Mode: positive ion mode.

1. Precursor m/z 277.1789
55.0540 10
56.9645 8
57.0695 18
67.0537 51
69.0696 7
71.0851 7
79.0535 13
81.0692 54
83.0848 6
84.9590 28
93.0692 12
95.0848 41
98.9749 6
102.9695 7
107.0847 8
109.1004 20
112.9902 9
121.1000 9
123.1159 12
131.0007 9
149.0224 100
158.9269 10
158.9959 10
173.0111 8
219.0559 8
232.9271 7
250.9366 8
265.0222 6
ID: Likely formula C17H24O3 ([M+H]+, ion C17H25O3+). Elutes at 7.7 min.
Chance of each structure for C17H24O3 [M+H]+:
  cyclandelate, CC1CC(OC(=O)C(O)c2ccccc2)CC(C)(C)C1 (0.18)
  CC(C)(C)OC(=O)OC1CC2CC1C1C3C=CC(C3)C21 (0.08)
  CC1(OCOC(=O)C2CC3C=CC2C3)CC2CCC1C2 (0.05)
  not listed (0.69)
Assigned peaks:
  149.0224 C8H5O3+ (loss of C9H20)
  123.1159 C9H15+ (loss of C8H10O3)
  121.1000 C9H13+ (loss of C8H12O3)
  109.1004 C8H13+ (loss of C9H12O3)
  107.0847 C8H11+ (loss of C9H14O3)
  95.0848 C7H11+ (loss of C10H14O3)
  93.0692 C7H9+ (loss of C10H16O3)
  83.0848 C6H11+ (loss of C11H14O3)
  81.0692 C6H9+ (loss of C11H16O3)
  79.0535 C6H7+ (loss of C11H18O3)
  71.0851 C5H11+
  69.0696 C5H9+
  67.0537 C5H7+
  57.0695 C4H9+
  55.0540 C4H7+

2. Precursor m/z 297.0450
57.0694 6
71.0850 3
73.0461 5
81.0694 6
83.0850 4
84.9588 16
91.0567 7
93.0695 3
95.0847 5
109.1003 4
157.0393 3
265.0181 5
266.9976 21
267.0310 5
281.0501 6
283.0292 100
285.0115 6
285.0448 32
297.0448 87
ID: Tentative formulas, best first: C10H17O6S2+ 0.75. If right, neutral C10H16O6S2, [M+H]+. Under C10H17O6S2+: fragment formulas: 283.0292 C9H15O6S2+, 266.9976 C8H11O6S2+, 265.0181 C9H13O5S2+, 109.1003 C8H13+, 95.0847 C7H11+, 91.0567 C4H11S+, 83.0850 C6H11+, 81.0694 C6H9+, 57.0694 C4H9+. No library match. Elutes at 7.7 min.

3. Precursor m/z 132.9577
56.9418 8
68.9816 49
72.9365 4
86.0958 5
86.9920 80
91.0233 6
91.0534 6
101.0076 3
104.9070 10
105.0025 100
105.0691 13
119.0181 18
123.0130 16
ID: No formula scored well. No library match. Elutes at 7.7 min.

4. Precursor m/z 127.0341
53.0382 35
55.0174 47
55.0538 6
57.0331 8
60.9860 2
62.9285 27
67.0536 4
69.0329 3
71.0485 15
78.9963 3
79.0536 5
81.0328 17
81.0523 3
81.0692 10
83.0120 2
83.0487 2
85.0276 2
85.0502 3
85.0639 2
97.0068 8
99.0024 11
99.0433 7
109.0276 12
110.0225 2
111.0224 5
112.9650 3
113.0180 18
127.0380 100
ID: Neutral losses: C2H4 to 99.0024. Small ions: 71.0485 C4H7O+. No formula scored well. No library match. Elutes at 7.7 min.

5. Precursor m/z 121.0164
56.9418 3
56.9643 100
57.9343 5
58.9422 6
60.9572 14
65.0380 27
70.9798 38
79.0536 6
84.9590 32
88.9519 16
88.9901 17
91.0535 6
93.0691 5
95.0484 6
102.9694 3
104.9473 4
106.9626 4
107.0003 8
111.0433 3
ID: Probably not a sample metabolite as such: calcium adduct ion, CaC2H9O3+. Elutes at 7.7 min.

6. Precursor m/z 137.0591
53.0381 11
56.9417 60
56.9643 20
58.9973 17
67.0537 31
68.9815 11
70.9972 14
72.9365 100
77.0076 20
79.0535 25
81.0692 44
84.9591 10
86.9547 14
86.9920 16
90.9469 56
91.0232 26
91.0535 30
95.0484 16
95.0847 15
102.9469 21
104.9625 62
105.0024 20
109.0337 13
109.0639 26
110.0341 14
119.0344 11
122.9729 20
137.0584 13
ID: Best ion formula, uncertain: C8H9O2+. The call may need more than this one scan. Much of the strong signal is not assigned to this ion. Elutes at 7.7 min.

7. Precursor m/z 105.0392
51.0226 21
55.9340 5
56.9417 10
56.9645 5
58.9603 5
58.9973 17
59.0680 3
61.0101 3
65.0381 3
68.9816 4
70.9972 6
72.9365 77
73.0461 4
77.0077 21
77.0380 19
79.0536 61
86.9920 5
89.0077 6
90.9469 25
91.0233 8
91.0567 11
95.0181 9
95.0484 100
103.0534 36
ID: Neutral losses: C2H4 to 77.0077, C2H6O to 58.9973. No formula scored well. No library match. Elutes at 7.7 min.

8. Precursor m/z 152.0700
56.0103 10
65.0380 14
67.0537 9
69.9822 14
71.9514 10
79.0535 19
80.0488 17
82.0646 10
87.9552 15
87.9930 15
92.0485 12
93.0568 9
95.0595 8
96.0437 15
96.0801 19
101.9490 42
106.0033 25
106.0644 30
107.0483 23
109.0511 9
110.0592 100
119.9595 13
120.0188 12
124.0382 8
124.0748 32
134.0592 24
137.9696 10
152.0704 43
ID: Neutral losses: H2O to 134.0592, CO to 124.0748, C2H2O to 110.0592, CH2O2 to 106.0644. Small ions: 124.0748 C7H10NO+, 124.0382 C6H6NO2+, 110.0592 C6H8NO+, 107.0483 C7H7O+, 106.0644 C7H8N+, 96.0801 C6H10N+, 96.0437 C5H6NO+, 95.0595 C5H7N2+, 92.0485 C6H6N+, 82.0646 C5H8N+, 80.0488 C5H6N+, 79.0535 C6H7+, 67.0537 C5H7+, 65.0380 C5H5+. No formula scored well. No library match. Elutes at 7.7 min.

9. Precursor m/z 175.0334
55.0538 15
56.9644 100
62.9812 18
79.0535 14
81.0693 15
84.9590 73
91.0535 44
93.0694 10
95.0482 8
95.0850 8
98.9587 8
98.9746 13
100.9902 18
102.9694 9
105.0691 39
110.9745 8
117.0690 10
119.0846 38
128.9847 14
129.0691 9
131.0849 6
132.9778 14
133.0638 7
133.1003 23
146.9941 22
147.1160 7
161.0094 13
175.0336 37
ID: No formula scored well. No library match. Elutes at 7.7 min.

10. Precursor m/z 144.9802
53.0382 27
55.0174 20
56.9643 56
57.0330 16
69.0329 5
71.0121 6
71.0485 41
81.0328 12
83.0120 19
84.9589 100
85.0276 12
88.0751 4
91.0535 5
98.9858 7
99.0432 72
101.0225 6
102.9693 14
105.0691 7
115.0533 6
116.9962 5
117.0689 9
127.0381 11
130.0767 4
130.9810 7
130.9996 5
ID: Neutral losses: C2H2O to 102.9693, C2H4O2 to 84.9589. Small ions: 83.0120 C4H3O2+, 71.0121 C3H3O2+. No formula scored well. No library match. Elutes at 7.7 min.

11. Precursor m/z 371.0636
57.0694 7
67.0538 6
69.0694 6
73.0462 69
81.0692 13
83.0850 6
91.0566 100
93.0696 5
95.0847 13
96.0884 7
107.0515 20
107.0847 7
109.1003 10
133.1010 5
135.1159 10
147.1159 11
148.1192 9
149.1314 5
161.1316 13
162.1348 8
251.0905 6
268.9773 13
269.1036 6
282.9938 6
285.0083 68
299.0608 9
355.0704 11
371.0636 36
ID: Reads as siloxane background ion. Elutes at 7.7 min.

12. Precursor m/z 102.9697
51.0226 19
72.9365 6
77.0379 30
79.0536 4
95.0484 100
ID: Probably not a sample metabolite as such: calcium adduct ion, CaCH3O3+. A better scan would help confirm this. Elutes at 7.7 min.

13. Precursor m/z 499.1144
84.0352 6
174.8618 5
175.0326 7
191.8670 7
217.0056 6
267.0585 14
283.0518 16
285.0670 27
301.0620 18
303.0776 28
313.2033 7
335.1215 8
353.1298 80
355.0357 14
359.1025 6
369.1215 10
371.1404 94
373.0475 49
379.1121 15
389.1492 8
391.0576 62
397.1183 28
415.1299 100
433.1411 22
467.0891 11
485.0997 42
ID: Probably not a sample metabolite as such: iron adduct ion, FeC17H33NO10S+. Elutes at 7.7 min.

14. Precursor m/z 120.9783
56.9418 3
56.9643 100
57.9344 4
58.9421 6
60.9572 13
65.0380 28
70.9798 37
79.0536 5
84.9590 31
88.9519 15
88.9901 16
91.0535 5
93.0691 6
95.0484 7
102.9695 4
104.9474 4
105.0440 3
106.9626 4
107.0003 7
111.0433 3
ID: Neutral losses: CH4O to 88.9519, C2H4O2 to 60.9572. No formula scored well. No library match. Elutes at 7.7 min.

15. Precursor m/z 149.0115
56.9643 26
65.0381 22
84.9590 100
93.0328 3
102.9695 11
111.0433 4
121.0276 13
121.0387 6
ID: Probably not a sample metabolite as such: calcium adduct ion, CaC3H9O4+. A better scan would help confirm this. Elutes at 7.7 min.

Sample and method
Source: Homo sapiens
MS platform: Orbitrap Fusion Lumos
Sample metadata: method: C18 HSS T3, positive mode; material: plasma (NIST RM 8231 suite); extract: cold ethanol protein precipitation; group: suite 1 material B
Title: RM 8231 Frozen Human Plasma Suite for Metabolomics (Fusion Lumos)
